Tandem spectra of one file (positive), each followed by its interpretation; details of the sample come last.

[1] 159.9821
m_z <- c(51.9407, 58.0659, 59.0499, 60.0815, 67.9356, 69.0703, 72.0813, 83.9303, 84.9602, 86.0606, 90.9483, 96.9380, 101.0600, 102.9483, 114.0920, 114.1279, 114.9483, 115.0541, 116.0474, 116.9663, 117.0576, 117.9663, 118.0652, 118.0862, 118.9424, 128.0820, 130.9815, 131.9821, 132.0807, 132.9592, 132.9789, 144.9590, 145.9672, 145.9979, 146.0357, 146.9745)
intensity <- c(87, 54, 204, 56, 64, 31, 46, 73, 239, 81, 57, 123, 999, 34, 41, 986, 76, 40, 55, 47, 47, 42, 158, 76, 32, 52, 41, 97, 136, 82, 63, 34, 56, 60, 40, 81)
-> No confident match or formula. The spectrum may be mixed. Retention 4.6 min. CE 40.

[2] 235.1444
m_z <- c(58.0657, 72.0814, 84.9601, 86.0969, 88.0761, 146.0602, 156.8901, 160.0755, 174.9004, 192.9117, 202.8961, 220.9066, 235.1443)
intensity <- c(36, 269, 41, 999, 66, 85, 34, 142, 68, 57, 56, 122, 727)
ann <- c(NA, "C4H10N+", NA, "C5H12N+", "C4H10NO+", "C9H8NO+ (C4H11NO lost)", NA, "C10H10NO+ (C3H9NO lost)", NA, NA, NA, NA, "precursor")
-> Ion formula probably C13H19N2O2+. This ion alone may not settle the call. (p = 0.79) The spectrum may be mixed. Retention 4.6 min. CE 40.

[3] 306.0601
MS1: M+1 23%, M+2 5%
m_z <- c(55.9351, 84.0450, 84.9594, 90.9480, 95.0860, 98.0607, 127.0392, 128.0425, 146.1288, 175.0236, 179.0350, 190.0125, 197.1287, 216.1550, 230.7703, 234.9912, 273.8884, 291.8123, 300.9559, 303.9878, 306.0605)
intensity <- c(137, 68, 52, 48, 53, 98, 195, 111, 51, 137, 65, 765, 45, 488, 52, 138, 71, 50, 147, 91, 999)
ann <- c(NA, "C4H6NO+", NA, NA, "C7H11+", "C5H8NO+", NA, NA, NA, NA, NA, "C5H5KN5O+", NA, NA, NA, NA, NA, NA, NA, NA, "precursor")
-> [M+K]+ of C10H13N5O4; probably Adenosine, Nc1ncnc2c1ncn2C1OC(CO)C(O)C1O or a near isomer. This ion alone may not settle the call. (p = 0.75). Retention 4.6 min. CE 40.

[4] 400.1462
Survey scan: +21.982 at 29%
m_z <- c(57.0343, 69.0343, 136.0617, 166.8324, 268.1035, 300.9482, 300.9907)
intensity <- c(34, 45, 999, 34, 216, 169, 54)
ann <- c(NA, "C4H5O+", NA, NA, NA, NA, NA)
-> Tentatively Nc1ncnc2c1ncn2C1OC(COC2OC(CO)C(O)C2O)C(O)C1O or a related isomer (C15H21N5O8, [M+H]+). (p = 0.51). Retention 4.6 min. CE 40.
Candidates for C15H21N5O8 [M+H]+, with the chance of each: 0.34 Nc1ncnc2c1ncn2C1OC(COC2OC(CO)C(O)C2O)C(O)C1O | 0.18 Nc1ncnc2c1ncn2C1OC(CO)C(OC2OC(CO)C(O)C2O)C1O | 0.11 Nc1ncnc2c1ncn2C1OC(CO)C(O)C1OC1OC(CO)C(O)C1O | 0.04 Nc1ncnc2c1ncn2C1OC(COC2OCC(O)C(O)C2O)C(O)C1O | 0.04 OCC1OC(Nc2ncnc3c2ncn3C2OC(CO)C(O)C2O)C(O)C1O | 0.29 other

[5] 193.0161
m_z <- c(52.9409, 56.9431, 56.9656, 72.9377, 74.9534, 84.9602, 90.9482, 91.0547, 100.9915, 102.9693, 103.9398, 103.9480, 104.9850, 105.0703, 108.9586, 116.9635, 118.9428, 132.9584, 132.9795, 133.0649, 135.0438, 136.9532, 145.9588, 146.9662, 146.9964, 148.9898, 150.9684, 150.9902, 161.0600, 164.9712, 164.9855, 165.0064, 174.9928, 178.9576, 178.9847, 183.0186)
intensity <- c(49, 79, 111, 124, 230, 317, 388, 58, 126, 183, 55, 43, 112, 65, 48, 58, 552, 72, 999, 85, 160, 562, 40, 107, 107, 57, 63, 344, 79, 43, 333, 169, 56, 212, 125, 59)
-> Reads as inorganic or metal-containing ion. (p = 0.80) The spectrum may be mixed. Retention 4.7 min. CE 40.

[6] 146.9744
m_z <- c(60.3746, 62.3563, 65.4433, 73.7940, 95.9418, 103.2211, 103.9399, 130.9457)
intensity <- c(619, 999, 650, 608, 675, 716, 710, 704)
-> Reads as inorganic or metal-containing ion. This scan alone may not settle the call. (p = 0.78) The spectrum may be mixed. Retention 4.7 min. CE 40.

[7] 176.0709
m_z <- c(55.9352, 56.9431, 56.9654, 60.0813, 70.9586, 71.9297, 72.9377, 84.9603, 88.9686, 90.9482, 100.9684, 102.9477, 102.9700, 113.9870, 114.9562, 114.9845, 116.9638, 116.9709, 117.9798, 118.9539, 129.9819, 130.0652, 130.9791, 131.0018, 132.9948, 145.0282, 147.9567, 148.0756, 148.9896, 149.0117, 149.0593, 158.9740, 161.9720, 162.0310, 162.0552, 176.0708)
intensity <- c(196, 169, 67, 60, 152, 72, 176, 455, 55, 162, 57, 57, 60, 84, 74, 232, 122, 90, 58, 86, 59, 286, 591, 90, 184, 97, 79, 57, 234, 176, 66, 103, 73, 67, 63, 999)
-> Ion formula probably C10H10NO2+. This scan alone may not settle the call. Much of the strong signal is not assigned to this ion. The spectrum may be mixed. Retention 4.7 min. CE 40.

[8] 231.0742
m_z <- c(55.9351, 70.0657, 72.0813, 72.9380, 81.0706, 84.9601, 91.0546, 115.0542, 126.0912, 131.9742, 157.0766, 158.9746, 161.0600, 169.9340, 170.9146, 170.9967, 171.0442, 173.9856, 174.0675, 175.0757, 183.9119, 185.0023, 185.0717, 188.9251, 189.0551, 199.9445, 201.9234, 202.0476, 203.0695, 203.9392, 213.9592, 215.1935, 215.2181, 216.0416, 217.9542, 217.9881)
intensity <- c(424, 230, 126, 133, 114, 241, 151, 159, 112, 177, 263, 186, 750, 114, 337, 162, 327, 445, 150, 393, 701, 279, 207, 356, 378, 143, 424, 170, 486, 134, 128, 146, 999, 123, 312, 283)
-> Fragments with one fitting formula: 91.0546 C7H7+, 81.0706 C6H9+, 72.0813 C4H10N+, 70.0657 C4H8N+. Possible markers: 91.0546 (benzyl or tropylium), 70.0657 (proline immonium). The spectrum may be mixed. Retention 4.7 min. CE 40.

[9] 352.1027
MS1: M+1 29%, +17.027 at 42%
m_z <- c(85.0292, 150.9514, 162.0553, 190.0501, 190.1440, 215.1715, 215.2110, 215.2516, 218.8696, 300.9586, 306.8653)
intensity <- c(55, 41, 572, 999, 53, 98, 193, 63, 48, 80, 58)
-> Ranked ion formulas (unconfirmed): C16H18NO8+ 0.81. Under C16H18NO8+: assigned ions: 190.0501 C10H8NO3+, 162.0553 C9H8NO2+, 85.0292 C4H5O2+. Neutral losses: C6H10O5 to 190.0501. Retention 4.7 min. CE 40.

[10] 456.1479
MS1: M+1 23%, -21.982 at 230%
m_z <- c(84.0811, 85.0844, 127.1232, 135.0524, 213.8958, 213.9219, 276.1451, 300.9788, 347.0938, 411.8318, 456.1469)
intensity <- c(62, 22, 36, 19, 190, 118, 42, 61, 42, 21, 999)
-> Ion formula probably C18H27NNaO11+. This scan alone may not settle the call. Retention 4.7 min. CE 40.

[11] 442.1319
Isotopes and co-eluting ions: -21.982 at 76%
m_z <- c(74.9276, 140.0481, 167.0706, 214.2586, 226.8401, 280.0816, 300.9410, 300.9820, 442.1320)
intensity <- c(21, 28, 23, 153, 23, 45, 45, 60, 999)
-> The ion is C17H25NNaO11+. This ion alone may not settle the call. Retention 4.7 min. CE 40.

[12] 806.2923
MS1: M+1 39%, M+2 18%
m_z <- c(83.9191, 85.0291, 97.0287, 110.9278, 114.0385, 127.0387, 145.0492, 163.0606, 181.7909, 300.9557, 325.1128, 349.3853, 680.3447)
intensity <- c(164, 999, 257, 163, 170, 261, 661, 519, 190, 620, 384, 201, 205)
ann <- c(NA, "C4H5O2+", "C5H5O2+", NA, NA, "C6H7O3+", "C6H9O4+", "C6H11O5+", NA, "C5H3NO14+•", "C12H21O10+", NA, NA)
-> Ion formula probably C31H52NO23+. (p = 0.87). Retention 4.7 min. CE 40.

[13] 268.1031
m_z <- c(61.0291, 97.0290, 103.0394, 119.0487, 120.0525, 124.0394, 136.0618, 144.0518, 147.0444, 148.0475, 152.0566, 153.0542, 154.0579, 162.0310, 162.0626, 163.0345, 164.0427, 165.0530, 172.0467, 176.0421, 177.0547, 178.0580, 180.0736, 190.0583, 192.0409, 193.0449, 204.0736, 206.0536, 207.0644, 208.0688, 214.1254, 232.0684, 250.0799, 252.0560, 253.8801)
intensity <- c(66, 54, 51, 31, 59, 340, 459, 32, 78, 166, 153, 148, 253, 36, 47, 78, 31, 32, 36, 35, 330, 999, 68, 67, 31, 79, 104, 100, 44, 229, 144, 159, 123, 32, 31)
ann <- c("C2H5O2+", "C5H5O2+", "C4H7O3+", NA, NA, "C6H6NO2+", "C5H6N5+", NA, NA, NA, "C5H6N5O+", NA, NA, NA, NA, NA, NA, NA, NA, NA, "C8H7N3O2+•", NA, NA, NA, NA, NA, "C5H10N5O4+ (C5H4 lost)", NA, NA, NA, NA, NA, NA, NA, NA)
-> [M+H]+ of C10H13N5O4; probably Adenosine, Nc1ncnc2c1ncn2C1OC(CO)C(O)C1O or a near isomer. This scan alone may not settle the call. (p = 0.71) The spectrum may be mixed. Retention 4.7 min. CE 40.
Candidates for C10H13N5O4 [M+H]+, with the chance of each: 0.37 Adenosine, Nc1ncnc2c1ncn2C1OC(CO)C(O)C1O | 0.63 other

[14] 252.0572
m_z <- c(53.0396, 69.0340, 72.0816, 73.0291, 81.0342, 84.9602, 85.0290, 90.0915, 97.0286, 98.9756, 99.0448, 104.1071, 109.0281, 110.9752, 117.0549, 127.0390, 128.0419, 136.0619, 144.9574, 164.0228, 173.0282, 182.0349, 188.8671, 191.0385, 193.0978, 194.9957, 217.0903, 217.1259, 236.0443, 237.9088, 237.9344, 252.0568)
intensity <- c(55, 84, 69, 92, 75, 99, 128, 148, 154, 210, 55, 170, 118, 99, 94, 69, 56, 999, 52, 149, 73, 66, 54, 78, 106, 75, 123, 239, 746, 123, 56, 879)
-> No annotation. Retention 4.7 min. CE 40.

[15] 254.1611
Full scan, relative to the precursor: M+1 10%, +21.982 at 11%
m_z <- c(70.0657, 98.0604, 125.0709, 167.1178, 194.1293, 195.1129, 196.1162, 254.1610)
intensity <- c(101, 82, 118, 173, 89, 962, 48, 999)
ann <- c("C4H8N+", "C5H8NO+", "C6H9N2O+", "C9H15N2O+ (C2H5N3O lost)", "C10H16N3O+ (CH4N2O lost)", "C10H15N2O2+ (CH5N3 lost)", NA, "precursor")
-> Tentatively Verpacamide A, NC(N)=NCCCC1NC(=O)C2CCCN2C1=O or a related isomer (C11H19N5O2, [M+H]+). Likely class: Carboxylic acids and derivatives. (p = 0.59). Retention 4.8 min. CE 40.
Candidates for C11H19N5O2 [M+H]+, with the chance of each: 0.59 Verpacamide A, NC(N)=NCCCC1NC(=O)C2CCCN2C1=O | 0.41 other

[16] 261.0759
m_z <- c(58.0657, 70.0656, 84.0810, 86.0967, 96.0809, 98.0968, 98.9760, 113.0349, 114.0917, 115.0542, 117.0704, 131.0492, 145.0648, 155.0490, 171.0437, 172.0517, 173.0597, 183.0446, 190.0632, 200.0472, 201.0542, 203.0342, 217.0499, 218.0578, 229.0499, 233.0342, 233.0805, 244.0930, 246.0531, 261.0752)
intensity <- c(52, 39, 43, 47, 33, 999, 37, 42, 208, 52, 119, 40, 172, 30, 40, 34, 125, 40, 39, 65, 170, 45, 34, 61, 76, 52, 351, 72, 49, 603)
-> Ion formula probably C14H13O5+. The spectrum may be mixed. Retention 4.8 min. CE 40.

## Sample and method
Species: Triticum aestivum
Acquired on: Thermo Q Exactive HF-X Orbitrap
Sample metadata: extract: 80% methanol; strain: Zhengmai 7698; method: positive polarity, C18; material: grain; cultivar: ZM7698; sample source: wheat grains
Dataset: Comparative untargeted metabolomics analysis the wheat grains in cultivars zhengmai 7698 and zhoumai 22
